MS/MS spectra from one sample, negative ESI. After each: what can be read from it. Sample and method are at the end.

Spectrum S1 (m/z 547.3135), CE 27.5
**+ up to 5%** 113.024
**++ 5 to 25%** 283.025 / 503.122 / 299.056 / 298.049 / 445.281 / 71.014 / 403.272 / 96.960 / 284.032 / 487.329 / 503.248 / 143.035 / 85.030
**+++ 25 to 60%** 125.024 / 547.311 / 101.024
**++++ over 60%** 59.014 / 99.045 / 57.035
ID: By mass alone: 125.024 C6H5O3-, 101.024 C4H5O3-, 99.045 C5H7O2-, 85.030 C4H5O2-, 71.014 C3H3O2-, 59.014 C2H3O2-, 57.035 C3H5O-. Ranked ion formulas (unconfirmed): C27H47O11-, score 0.46. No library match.

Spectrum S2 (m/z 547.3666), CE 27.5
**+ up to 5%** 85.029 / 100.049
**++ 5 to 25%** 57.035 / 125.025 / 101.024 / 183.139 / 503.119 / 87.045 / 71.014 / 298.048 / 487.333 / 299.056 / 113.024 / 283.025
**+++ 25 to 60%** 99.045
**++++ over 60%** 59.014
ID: By mass alone: 125.025 C6H5O3-, 113.024 C5H5O3-, 101.024 C4H5O3-, 99.045 C5H7O2-, 87.045 C4H7O2-, 71.014 C3H3O2-, 59.014 C2H3O2-, 57.035 C3H5O-. Ranked ion formulas (unconfirmed): C29H55O7S-, score 0.14. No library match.

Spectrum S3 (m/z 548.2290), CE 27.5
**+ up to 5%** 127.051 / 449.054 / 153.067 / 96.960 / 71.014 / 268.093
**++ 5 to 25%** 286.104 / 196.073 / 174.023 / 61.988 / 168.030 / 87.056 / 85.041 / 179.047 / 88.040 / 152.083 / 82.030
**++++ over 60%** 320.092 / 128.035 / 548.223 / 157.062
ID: By mass alone: 157.062 C6H9N2O3-, 128.035 C5H6NO3-, 88.040 C3H6NO2-, 87.056 C3H7N2O-, 85.041 C3H5N2O-, 82.030 C4H4NO-. No confident formula. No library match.

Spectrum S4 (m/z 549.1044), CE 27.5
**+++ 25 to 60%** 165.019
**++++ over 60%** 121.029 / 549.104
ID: [M-H]- of C28H22O12; a weak lead is O=C(O)c1ccc(C(=O)OCCOC(=O)c2ccc(C(=O)OCCOC(=O)c3ccc(C(=O)O)cc3)cc2)cc1 or something close to it.
Chance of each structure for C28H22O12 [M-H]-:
O=C(O)c1ccc(C(=O)OCCOC(=O)c2ccc(C(=O)OCCOC(=O)c3ccc(C(=O)O)cc3)cc2)cc1 38%
something else 62%
Fragment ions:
549.104 = C28H21O12- precursor
165.019 = C8H5O4-
121.029 = C7H5O2-

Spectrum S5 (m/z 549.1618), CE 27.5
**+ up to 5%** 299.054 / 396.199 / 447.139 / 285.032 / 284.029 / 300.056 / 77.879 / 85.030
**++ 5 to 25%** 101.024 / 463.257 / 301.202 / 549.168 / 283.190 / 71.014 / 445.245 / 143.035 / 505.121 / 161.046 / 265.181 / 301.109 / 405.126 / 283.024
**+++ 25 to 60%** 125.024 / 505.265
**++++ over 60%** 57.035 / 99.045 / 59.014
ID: Tentative composition C26H29O13-.
Fragment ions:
549.168 = C26H29O13- precursor
301.109 = C17H17O5-
161.046 = C6H9O5-
143.035 = C6H7O4-
125.024 = C6H5O3-
101.024 = C4H5O3-
99.045 = C5H7O2-
85.030 = C4H5O2-
71.014 = C3H3O2-
59.014 = C2H3O2-
57.035 = C3H5O-

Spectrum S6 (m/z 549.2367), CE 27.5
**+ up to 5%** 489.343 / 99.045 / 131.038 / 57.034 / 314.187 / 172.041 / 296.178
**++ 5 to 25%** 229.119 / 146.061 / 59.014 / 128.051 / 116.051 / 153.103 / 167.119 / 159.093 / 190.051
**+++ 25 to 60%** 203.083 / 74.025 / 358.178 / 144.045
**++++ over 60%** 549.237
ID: By mass alone: 167.119 C9H15N2O-, 159.093 C10H11N2-, 153.103 C8H13N2O-, 128.051 C9H6N-, 116.051 C8H6N-, 99.045 C5H7O2-, 74.025 C2H4NO2-, 59.014 C2H3O2-, 57.034 C3H5O-. No confident formula. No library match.

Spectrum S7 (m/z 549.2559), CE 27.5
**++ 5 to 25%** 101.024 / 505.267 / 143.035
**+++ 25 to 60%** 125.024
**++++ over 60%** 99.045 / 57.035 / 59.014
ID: Tentative composition C25H41O13-.
Fragment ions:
505.267 = C24H41O11- (CO2 lost)
143.035 = C6H7O4-
125.024 = C6H5O3-
101.024 = C4H5O3-
99.045 = C5H7O2-
59.014 = C2H3O2-
57.035 = C3H5O-

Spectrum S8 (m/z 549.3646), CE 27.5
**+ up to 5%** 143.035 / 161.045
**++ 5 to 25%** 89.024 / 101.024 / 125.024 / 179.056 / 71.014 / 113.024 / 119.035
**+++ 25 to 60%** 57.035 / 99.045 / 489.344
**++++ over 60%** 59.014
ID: Tentative composition C28H53O10-.
Fragment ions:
489.344 = C26H49O8- (C2H4O2 lost)
179.056 = C6H11O6-
161.045 = C6H9O5-
143.035 = C6H7O4-
125.024 = C6H5O3-
119.035 = C4H7O4-
113.024 = C5H5O3-
101.024 = C4H5O3-
99.045 = C5H7O2-
89.024 = C3H5O3-
71.014 = C3H3O2-
59.014 = C2H3O2-
57.035 = C3H5O-

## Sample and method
Source given for the study: Astragalus membranaceus
MS platform: Q Exactive
Title: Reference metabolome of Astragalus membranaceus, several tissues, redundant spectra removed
